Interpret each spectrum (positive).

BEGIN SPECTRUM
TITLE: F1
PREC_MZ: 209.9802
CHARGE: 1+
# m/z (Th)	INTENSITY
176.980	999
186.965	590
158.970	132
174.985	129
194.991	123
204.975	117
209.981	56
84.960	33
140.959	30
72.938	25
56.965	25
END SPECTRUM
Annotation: Reads as inorganic or metal-containing ion. (p = 0.80). Retention 118 s.

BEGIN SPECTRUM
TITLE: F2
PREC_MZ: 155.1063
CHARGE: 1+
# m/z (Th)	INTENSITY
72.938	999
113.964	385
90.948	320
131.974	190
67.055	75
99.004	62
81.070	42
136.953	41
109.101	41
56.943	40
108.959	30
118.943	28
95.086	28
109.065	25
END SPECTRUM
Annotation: C9H15O2+; most likely C9H14O2 as [M+H]+. No structure assigned. Some main peaks are unassigned, so the spectrum may be mixed. Retention 138 s.

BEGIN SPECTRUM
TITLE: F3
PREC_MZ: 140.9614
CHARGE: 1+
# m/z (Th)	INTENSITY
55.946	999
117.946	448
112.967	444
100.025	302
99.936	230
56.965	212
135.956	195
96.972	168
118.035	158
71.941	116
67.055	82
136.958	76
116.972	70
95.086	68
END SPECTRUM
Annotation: Mass differences fit CO to 112.967, CO2 to 96.972. Retention 180 s.

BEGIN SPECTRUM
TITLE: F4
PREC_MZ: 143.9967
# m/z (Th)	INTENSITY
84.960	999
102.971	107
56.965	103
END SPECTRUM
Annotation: Reads as inorganic or metal-containing ion. (p = 0.80). Retention 29 s.

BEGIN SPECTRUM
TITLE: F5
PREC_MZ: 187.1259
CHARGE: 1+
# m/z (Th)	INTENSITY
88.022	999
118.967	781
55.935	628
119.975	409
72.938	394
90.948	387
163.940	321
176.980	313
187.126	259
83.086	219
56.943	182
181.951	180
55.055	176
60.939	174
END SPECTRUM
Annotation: Ion formula probably C9H19N2S+. Some main peaks are unassigned, so the spectrum may be mixed. Retention 74 s.

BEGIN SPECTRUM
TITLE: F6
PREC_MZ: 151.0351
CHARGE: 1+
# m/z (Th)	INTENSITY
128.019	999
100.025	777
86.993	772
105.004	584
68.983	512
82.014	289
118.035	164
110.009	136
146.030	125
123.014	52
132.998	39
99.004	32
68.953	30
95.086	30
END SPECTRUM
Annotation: Reads as magnesium adduct ion (MgC5H7N2O2+). (p = 0.59). Retention 94 s.

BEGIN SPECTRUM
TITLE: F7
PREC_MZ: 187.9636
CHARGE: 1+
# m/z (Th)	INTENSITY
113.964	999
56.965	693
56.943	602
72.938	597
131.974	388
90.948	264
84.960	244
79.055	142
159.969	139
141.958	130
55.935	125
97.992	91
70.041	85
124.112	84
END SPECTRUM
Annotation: Reads as inorganic or metal-containing ion. (p = 0.80). Retention 19 s.

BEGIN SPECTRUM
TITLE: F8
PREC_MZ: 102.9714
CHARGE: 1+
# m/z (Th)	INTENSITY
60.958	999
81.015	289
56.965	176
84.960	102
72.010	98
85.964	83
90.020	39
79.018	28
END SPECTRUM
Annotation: Mass differences fit H2O to 84.960, CH2O2 to 56.965. Retention 172 s.

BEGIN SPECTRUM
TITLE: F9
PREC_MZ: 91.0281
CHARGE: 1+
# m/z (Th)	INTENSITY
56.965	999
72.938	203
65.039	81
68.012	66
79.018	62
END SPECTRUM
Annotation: No annotation. Retention 156 s.

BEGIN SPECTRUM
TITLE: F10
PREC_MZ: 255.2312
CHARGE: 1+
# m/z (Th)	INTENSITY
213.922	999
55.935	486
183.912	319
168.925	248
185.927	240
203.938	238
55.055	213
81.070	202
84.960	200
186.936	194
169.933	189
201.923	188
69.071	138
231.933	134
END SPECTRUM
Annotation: Ion formula probably C16H31O2+. Some main peaks are unassigned, so the spectrum may be mixed. Retention 110 s.

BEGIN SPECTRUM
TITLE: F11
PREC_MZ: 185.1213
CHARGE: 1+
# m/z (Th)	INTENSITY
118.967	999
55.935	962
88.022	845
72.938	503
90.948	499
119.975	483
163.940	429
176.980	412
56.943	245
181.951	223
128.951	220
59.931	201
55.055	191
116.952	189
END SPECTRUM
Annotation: No confident match or formula. Retention 109 s.

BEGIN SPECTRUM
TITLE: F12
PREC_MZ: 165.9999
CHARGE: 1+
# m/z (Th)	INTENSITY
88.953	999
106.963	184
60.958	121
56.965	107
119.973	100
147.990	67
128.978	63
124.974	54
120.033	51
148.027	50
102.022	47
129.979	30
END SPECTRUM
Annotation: Reads as inorganic or metal-containing ion. (p = 0.80). Retention 176 s.

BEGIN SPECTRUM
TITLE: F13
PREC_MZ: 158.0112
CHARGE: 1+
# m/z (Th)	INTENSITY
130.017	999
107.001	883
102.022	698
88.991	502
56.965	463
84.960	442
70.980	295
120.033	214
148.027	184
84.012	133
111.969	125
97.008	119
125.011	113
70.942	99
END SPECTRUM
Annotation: Mass differences fit CO to 130.017, C2H2O3 to 84.012. Retention 164 s.

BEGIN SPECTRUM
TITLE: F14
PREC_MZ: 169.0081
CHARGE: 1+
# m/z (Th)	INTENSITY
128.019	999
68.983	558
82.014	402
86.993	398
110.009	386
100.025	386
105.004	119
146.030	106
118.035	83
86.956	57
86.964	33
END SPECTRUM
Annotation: Ion formula probably C6H10KOS+. This ion alone may not settle the call. Some main peaks are unassigned, so the spectrum may be mixed. Retention 169 s.

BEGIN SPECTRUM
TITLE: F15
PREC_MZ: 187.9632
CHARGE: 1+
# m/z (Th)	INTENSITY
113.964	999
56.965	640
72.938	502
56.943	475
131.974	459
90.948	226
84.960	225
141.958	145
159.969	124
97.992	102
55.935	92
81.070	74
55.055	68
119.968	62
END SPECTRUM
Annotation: Reads as inorganic or metal-containing ion. (p = 0.80). Retention 146 s.

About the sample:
Organism or sample type: Arabidopsis thaliana
Instrument: Q Exactive
Preparation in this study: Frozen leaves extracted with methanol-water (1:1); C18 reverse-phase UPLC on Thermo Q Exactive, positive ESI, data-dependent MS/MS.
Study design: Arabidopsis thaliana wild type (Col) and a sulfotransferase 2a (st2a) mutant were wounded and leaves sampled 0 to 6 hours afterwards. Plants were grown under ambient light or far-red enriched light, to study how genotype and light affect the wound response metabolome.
Genotype: wild type (Col)
Setting: ambient light
Extract: methanol-water (1:1)
Treatment: wounding
Material: leaves
Method: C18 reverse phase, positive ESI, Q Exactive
Time: 3 h after wounding
Data set: Athaliana WT mutant 0-6h positive mode
